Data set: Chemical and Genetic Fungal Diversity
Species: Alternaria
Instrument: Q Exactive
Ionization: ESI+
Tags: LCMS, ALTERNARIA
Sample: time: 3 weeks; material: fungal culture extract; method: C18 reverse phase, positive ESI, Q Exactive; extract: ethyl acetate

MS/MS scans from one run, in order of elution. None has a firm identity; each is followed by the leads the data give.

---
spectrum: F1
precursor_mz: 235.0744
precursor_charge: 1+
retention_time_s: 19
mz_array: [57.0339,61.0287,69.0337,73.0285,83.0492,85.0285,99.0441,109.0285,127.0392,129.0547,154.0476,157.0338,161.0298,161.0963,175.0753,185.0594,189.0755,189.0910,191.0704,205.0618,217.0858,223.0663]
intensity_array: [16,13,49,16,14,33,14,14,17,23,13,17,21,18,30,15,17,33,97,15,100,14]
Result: By mass alone: 129.0547 C6H9O3+, 127.0392 C6H7O3+, 109.0285 C6H5O2+, 99.0441 C5H7O2+, 85.0285 C4H5O2+, 83.0492 C5H7O+, 73.0285 C3H5O2+, 69.0337 C4H5O+, 61.0287 C2H5O2+, 57.0339 C3H5O+. No formula scored well. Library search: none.

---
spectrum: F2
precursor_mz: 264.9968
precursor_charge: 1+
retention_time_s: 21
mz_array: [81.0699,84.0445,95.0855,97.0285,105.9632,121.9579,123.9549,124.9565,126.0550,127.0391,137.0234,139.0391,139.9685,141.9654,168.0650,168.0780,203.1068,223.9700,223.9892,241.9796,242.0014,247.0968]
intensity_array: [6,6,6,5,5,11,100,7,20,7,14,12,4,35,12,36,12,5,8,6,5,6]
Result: No formula scored well. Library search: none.

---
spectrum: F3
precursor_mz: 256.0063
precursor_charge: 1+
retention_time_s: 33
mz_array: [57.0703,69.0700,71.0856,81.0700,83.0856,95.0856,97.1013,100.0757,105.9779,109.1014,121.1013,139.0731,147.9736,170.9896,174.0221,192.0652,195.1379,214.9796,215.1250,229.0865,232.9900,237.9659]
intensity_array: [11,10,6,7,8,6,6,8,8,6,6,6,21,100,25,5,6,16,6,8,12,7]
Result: No formula scored well. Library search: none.

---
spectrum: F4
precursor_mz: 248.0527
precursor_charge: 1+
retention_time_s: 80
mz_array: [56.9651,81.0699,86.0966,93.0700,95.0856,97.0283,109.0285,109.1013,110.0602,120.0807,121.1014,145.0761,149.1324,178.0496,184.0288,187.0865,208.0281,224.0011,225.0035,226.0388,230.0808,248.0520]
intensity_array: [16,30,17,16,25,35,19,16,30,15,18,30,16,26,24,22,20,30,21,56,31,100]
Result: By mass alone: 120.0807 C8H10N+, 110.0602 C6H8NO+, 109.0285 C6H5O2+, 97.0283 C5H5O2+, 93.0700 C7H9+, 81.0699 C6H9+. Possible markers: 120.0807 (phenylalanine immonium). No formula scored well. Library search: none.

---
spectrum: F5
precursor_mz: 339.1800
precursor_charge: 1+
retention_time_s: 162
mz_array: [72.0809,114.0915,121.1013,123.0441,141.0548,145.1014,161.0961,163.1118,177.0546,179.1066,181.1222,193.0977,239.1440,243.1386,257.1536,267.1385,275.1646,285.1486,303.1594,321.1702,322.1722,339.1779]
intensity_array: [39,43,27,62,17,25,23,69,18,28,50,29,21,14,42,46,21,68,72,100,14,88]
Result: Neutral losses: H2O to 321.1702, 2 H2O to 303.1594, 3 H2O to 285.1486, CH2O2 + H2O to 275.1646. By mass alone: 163.1118 C11H15O+, 145.1014 C11H13+, 141.0548 C7H9O3+, 123.0441 C7H7O2+, 121.1013 C9H13+, 114.0915 C6H12NO+, 72.0809 C4H10N+. No formula scored well. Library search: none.

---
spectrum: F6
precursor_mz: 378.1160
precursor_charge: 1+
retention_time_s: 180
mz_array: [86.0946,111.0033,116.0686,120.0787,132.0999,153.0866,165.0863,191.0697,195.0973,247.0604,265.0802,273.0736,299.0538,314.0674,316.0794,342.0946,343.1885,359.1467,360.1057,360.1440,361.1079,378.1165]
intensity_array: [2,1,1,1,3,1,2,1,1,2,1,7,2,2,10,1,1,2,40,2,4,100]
label: [null,null,null,null,null,null,null,null,null,"C13H11O5+",null,"C13H14NaO5+",null,null,"C14H15NNaO6+ loss of C2H6O2",null,null,null,"C16H19NNaO7+ loss of H2O",null,null,"precursor"]
Result: Tentative composition C16H21NNaO8+.

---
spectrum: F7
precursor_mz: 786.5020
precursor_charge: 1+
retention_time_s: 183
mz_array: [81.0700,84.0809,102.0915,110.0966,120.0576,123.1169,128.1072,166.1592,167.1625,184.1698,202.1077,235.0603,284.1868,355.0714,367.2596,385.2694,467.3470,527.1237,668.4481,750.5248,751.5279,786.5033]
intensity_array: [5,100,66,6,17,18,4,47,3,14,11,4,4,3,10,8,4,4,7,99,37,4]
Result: Neutral losses: HCl to 750.5248. By mass alone: 166.1592 C11H20N+, 123.1169 C9H15+, 110.0966 C7H12N+, 102.0915 C5H12NO+, 84.0809 C5H10N+, 81.0700 C6H9+. Possible markers: 84.0809 (lysine or pipecolate immonium). No formula scored well. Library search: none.

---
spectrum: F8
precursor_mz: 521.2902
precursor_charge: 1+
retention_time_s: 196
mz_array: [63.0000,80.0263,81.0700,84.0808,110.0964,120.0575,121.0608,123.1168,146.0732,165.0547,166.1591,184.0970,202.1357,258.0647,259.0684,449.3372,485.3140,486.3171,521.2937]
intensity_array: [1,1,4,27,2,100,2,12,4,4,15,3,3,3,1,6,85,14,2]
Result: Neutral losses: HCl to 485.3140. By mass alone: 166.1591 C11H20N+, 123.1168 C9H15+, 84.0808 C5H10N+. Possible markers: 84.0808 (lysine or pipecolate immonium). No formula scored well. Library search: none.
